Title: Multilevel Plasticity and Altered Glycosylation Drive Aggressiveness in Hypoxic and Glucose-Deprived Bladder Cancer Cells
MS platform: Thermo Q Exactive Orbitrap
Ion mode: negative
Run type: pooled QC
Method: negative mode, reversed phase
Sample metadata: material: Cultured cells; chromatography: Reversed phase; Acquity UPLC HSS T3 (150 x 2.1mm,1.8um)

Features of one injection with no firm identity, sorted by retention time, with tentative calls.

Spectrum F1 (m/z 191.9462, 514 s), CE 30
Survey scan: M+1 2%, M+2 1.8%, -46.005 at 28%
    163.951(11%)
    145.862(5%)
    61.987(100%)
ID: Likely inorganic or metal-containing ion. (p = 0.80)

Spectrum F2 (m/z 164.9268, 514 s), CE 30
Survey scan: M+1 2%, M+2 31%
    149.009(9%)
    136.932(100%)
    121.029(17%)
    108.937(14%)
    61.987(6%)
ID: Likely inorganic or metal-containing ion. (p = 0.80)

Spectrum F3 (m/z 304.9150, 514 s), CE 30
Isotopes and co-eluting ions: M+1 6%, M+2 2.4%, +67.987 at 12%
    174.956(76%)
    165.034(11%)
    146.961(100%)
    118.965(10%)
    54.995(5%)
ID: Likely inorganic or metal-containing ion. (p = 0.80)

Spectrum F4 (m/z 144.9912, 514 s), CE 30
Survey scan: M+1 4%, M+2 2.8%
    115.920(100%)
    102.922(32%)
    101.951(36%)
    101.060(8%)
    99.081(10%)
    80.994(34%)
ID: Likely inorganic or metal-containing ion. (p = 0.80)

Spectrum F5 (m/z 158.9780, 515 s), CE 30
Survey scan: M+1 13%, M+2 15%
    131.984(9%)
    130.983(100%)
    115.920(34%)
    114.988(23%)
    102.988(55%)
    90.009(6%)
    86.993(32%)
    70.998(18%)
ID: Precursor loses CO to 130.983, CO2 to 114.988. No formula scored well. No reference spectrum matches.

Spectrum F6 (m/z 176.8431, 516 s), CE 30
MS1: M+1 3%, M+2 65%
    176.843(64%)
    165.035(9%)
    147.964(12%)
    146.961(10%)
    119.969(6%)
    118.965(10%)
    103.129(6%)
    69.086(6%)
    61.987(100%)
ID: Likely inorganic or metal-containing ion. (p = 0.80)

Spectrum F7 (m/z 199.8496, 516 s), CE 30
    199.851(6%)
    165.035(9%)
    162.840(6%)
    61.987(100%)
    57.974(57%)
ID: Likely inorganic or metal-containing ion. A better scan would help confirm this. (p = 0.78) The spectrum may be mixed.

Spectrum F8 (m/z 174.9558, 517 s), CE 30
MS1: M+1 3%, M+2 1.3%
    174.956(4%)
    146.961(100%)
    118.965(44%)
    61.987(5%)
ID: Likely inorganic or metal-containing ion. (p = 0.80)

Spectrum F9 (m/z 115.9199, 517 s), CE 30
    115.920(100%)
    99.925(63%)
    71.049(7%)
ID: Likely inorganic or metal-containing ion. (p = 0.80)

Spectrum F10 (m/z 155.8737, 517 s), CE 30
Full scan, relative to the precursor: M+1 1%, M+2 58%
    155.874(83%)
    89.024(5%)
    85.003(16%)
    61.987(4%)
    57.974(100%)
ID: Likely inorganic or metal-containing ion. (p = 0.80)

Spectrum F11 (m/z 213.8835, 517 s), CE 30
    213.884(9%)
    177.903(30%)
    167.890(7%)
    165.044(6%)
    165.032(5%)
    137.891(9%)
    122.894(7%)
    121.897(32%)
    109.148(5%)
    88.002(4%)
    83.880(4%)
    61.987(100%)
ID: Likely inorganic or metal-containing ion. (p = 0.80)

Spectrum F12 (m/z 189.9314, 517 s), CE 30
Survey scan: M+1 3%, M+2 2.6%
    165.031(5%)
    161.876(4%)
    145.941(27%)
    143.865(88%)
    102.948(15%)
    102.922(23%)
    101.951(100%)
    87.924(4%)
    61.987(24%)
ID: Likely inorganic or metal-containing ion. (p = 0.80)

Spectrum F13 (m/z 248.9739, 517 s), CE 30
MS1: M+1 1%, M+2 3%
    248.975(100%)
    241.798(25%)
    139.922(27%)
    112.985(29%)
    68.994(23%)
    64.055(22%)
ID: Likely inorganic or metal-containing ion. (p = 0.65)

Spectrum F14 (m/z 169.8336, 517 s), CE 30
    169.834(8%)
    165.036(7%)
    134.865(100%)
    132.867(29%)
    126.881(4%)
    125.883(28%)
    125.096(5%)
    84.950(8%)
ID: Likely inorganic or metal-containing ion. (p = 0.80)

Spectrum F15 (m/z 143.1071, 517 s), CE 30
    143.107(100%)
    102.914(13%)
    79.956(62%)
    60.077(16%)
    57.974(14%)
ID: Best ion formula, uncertain: C8H15O2-. Much of the strong signal is not assigned to this ion. The spectrum may be mixed.

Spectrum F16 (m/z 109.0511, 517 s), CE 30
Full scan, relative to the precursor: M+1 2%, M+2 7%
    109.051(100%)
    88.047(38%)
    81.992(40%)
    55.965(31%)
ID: Best ion formula, uncertain: C3H9O4-. A better scan would help confirm this. Much of the strong signal is not assigned to this ion.
